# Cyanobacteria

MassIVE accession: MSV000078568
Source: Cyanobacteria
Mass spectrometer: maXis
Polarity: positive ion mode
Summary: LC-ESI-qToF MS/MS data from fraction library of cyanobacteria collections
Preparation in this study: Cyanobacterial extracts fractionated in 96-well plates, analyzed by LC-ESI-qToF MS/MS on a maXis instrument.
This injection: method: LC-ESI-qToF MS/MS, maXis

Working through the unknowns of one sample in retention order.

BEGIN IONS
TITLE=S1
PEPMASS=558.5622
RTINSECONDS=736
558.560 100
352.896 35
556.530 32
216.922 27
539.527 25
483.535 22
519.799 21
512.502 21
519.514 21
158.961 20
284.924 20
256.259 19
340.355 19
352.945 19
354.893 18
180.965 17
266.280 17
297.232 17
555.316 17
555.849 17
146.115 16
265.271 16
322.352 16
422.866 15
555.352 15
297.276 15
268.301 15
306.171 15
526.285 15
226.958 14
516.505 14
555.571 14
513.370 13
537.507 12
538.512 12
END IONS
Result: Best ion formula, uncertain: C36H73NNaO+. This ion alone may not settle the call.

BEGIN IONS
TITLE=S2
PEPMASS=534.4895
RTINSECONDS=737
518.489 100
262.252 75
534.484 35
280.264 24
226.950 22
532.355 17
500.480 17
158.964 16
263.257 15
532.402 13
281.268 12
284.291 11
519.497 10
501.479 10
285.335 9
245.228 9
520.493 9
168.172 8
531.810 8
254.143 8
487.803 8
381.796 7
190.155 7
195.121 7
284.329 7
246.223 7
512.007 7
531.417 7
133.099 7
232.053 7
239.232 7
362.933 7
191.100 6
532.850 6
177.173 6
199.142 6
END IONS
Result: Best ion formula, uncertain: C34H64NO3+.

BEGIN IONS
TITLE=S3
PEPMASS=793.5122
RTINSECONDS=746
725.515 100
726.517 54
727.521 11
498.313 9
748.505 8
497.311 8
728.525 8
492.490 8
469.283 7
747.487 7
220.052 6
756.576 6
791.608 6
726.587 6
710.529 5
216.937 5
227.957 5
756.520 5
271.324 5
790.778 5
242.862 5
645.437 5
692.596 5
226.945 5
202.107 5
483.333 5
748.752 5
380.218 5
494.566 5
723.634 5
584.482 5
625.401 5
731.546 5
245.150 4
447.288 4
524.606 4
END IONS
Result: Best ion formula, uncertain: C43H79KO8P+. This ion alone may not settle the call.

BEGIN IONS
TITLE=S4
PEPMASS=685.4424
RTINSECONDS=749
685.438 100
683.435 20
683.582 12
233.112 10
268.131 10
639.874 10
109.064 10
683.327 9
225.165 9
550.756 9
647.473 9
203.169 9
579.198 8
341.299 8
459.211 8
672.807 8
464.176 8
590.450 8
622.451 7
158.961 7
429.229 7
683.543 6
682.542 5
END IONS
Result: Best ion formula, uncertain: C42H63NaO4P+. This ion alone may not settle the call.
